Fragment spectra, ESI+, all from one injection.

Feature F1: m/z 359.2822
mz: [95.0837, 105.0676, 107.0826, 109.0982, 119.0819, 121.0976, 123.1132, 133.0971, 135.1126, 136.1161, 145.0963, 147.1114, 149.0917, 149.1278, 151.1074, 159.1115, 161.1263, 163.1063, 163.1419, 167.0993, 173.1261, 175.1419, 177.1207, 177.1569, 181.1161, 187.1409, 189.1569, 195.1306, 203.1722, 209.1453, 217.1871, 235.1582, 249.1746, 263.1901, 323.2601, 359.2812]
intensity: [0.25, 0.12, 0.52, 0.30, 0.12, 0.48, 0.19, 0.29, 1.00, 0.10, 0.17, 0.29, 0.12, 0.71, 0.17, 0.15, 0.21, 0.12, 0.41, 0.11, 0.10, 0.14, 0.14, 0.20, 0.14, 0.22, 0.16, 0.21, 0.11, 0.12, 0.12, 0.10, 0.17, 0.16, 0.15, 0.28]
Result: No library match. Formula: undetermined. Precursor loses 2 H2O to 323.2601. By mass alone: 147.1114 C6H15N2O2+. RT = 600 s

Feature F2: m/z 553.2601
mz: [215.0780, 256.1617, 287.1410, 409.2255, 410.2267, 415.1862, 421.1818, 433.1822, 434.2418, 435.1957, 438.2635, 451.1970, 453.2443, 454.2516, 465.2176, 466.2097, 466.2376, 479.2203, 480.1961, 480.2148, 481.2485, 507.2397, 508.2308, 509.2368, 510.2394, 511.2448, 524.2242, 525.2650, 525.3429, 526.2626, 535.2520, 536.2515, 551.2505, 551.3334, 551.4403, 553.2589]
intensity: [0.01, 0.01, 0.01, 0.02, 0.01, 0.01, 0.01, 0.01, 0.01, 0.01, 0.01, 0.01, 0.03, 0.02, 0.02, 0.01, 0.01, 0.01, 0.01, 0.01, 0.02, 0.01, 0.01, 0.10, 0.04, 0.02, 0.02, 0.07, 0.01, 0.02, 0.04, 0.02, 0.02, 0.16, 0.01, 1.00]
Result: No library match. Formula: undetermined. Precursor loses H2O to 535.2520, CO to 525.2650. RT = 609 s

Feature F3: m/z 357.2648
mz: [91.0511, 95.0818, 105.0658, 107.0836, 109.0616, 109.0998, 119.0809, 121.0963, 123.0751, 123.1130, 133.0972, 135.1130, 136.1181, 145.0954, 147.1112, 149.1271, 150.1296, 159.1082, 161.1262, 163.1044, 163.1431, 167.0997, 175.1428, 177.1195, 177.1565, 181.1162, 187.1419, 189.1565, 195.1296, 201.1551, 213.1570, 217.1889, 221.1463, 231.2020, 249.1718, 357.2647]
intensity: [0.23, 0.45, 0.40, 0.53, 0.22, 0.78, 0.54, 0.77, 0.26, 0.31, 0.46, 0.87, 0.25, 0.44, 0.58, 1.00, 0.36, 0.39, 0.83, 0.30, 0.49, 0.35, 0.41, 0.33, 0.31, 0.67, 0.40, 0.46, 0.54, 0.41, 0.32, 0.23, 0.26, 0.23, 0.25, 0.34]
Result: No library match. Formula: undetermined. By mass alone: 149.1271 C6H17N2O2+, 147.1112 C6H15N2O2+, 145.0954 C6H13N2O2+. RT = 613 s

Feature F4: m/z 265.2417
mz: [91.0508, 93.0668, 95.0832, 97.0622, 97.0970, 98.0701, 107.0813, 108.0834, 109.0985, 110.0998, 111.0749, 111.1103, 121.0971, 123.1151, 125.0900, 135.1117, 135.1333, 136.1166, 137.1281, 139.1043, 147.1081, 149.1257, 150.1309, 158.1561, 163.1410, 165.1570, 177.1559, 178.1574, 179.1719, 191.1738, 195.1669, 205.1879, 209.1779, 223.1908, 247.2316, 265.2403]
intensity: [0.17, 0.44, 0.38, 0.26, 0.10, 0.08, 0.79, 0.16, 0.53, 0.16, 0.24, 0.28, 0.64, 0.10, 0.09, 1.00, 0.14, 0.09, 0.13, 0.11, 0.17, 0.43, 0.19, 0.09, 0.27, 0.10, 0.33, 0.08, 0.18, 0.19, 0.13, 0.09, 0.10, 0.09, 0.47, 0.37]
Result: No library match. Formula: undetermined. Precursor loses H2O to 247.2316. RT = 620 s

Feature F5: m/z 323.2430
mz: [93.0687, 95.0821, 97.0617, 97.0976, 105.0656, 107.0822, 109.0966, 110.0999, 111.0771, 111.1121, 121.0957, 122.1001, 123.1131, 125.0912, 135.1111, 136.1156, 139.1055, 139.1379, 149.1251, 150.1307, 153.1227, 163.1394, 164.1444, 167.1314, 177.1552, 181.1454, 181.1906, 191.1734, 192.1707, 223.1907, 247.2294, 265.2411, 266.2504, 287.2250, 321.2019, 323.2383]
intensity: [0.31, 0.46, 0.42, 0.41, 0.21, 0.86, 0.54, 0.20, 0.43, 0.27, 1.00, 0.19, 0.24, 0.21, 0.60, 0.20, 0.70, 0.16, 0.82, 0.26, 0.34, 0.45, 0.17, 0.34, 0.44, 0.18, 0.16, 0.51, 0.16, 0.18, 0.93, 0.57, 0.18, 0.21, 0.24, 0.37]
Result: Ion formula probably C16H35O6+. This spectrum alone may not be enough to confirm it. Much of the strong signal is not assigned to this ion. RT = 620 s

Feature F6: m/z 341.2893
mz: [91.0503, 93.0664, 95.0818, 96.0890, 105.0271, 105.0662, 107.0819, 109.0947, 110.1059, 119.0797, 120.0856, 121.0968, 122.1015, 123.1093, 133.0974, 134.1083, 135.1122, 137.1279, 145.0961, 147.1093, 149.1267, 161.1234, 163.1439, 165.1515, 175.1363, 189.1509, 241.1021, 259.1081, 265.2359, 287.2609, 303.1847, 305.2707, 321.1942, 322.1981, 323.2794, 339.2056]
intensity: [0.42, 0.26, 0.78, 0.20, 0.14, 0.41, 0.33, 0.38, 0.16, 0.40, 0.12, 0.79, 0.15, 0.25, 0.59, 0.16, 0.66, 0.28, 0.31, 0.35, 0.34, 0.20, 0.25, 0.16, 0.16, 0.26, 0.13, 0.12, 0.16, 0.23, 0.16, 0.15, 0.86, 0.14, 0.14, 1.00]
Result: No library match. Formula: undetermined. Precursor loses H2O to 323.2794, 2 H2O to 305.2707, 3 H2O to 287.2609. By mass alone: 149.1267 C6H17N2O2+, 119.0797 C4H11N2O2+. RT = 635 s

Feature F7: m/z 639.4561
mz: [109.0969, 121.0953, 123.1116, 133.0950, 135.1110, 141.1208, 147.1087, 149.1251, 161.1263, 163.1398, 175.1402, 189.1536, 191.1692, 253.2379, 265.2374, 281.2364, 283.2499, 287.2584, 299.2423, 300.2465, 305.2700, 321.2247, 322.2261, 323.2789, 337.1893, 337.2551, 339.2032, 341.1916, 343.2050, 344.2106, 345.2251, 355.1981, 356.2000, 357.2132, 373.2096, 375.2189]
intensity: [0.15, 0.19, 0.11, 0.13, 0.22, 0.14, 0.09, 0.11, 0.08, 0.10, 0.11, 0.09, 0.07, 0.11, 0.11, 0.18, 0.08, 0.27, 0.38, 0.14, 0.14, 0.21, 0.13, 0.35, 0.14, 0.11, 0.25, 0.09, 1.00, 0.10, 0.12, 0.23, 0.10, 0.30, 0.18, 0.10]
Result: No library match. Formula: undetermined. By mass alone: 135.1110 C5H15N2O2+, 121.0953 C4H13N2O2+. RT = 638 s

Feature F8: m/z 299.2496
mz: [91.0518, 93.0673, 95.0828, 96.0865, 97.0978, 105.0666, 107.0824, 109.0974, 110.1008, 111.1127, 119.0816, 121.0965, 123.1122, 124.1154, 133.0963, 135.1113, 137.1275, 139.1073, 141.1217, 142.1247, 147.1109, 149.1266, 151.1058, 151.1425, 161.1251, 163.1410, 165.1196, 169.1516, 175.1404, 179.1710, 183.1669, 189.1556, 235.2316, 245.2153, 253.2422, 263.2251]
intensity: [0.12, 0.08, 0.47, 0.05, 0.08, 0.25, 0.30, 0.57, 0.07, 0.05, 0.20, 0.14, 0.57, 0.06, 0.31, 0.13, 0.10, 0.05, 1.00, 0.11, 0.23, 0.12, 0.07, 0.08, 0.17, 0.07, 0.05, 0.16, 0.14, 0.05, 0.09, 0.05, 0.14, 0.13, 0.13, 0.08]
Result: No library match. Formula: undetermined. Precursor loses CH2O2 to 253.2422, CH2O2 + H2O to 235.2316. RT = 641 s

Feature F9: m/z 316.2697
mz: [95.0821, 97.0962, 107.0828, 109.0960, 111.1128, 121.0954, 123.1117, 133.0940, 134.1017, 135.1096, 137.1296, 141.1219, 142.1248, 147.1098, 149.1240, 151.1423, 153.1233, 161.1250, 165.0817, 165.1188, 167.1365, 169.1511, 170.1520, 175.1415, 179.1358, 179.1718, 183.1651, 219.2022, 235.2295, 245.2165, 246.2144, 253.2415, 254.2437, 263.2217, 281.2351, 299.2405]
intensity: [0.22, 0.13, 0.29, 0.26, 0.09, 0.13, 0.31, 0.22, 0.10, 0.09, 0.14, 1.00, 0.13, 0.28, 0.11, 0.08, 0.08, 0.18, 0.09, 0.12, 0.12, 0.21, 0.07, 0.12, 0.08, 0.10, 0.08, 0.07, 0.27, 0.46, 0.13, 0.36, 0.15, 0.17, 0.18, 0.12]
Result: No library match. Formula: undetermined. Precursor loses H2O + NH3 to 281.2351. By mass alone: 121.0954 C4H13N2O2+. RT = 649 s

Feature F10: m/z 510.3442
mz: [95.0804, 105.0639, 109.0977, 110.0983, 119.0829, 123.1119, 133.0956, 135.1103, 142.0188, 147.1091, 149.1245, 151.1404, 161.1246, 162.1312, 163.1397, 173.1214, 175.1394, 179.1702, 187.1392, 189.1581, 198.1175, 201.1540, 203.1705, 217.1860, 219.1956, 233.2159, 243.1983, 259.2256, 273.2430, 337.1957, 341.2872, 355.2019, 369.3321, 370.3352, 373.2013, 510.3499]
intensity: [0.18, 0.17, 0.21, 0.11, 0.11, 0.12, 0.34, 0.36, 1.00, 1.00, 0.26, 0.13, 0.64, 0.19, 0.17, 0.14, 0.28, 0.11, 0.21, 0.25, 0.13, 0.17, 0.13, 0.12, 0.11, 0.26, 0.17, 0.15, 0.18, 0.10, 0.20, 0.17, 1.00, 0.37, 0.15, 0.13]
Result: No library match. Formula: undetermined. By mass alone: 133.0956 C5H13N2O2+, 110.0983 C7H12N+. RT = 660 s

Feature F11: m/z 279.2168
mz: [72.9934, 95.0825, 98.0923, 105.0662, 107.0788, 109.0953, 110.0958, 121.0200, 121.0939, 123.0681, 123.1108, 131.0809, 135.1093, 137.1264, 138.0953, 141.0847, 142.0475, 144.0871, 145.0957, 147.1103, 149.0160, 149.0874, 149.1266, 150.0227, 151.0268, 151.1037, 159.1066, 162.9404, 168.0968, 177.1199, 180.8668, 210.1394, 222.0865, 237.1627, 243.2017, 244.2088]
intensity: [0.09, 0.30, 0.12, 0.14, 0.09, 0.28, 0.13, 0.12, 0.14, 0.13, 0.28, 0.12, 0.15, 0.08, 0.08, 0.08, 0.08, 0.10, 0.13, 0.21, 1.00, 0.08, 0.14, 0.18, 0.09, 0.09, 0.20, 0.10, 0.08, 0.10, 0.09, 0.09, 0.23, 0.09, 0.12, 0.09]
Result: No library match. Formula: undetermined. By mass alone: 72.9934 C2HO3+. RT = 669 s

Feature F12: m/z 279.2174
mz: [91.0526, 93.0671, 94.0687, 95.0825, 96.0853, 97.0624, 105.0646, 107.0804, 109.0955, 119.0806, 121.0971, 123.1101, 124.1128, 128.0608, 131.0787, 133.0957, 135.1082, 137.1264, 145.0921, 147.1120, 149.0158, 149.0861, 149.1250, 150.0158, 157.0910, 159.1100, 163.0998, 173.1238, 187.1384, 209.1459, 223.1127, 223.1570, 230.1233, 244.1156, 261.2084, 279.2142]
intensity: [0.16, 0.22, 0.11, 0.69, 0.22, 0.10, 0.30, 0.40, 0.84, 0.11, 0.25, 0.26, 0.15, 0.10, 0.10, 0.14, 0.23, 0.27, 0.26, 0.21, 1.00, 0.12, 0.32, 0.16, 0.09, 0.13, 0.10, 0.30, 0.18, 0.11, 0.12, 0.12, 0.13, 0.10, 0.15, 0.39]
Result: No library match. Formula: undetermined. Precursor loses H2O to 261.2084, C4H8 to 223.1570. By mass alone: 124.1128 C8H14N+. RT = 671 s

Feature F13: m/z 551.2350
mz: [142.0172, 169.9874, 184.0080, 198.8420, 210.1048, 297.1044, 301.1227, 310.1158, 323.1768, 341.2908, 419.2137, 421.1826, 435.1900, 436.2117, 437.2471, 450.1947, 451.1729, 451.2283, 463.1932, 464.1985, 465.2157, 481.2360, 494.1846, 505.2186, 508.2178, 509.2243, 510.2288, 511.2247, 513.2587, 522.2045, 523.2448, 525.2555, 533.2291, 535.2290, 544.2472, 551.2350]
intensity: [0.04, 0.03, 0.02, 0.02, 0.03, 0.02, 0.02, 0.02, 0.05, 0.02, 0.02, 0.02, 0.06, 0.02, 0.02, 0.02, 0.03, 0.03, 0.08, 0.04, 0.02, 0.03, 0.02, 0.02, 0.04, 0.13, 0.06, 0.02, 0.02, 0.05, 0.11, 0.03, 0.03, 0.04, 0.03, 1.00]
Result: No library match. Formula: undetermined. Precursor loses H2O to 533.2291, CO to 523.2448, C2H2O to 509.2243. RT = 685 s

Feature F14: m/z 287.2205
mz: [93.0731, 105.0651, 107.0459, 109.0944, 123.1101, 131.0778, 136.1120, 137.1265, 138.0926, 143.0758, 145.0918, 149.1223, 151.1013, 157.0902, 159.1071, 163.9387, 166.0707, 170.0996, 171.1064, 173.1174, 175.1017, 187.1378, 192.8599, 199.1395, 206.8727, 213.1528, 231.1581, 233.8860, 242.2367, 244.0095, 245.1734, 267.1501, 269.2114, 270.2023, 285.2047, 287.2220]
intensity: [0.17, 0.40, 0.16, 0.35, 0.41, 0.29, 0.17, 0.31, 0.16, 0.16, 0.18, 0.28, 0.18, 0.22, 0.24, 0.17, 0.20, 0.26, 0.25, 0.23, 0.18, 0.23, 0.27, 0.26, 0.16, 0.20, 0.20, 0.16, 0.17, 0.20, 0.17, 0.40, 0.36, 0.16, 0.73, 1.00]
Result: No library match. Formula: undetermined. Precursor loses H2O to 269.2114, C3H6 to 245.1734, C4H8 to 231.1581. RT = 688 s

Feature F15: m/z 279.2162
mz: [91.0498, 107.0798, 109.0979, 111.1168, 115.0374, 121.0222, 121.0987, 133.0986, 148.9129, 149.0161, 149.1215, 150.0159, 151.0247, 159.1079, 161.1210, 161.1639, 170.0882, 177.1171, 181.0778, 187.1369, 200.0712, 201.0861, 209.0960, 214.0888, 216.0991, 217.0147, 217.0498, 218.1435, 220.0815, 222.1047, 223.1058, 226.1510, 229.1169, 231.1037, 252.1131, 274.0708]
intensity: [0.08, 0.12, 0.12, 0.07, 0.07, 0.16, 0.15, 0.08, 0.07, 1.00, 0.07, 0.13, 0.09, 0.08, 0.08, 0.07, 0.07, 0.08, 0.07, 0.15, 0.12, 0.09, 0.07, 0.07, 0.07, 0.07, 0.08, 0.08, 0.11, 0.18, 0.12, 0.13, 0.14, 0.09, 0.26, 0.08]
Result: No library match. Formula: undetermined. By mass alone: 161.1639 C8H21N2O+, 111.1168 C8H15+. RT = 691 s

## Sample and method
Sample origin: Homo sapiens
Mass spectrometer: maXis
Study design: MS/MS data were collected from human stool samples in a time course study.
Method: maXis instrument, MS/MS
Material: stool
Study: Human Stool Study from Human Stool
Keywords: Human, Time Course, Stool
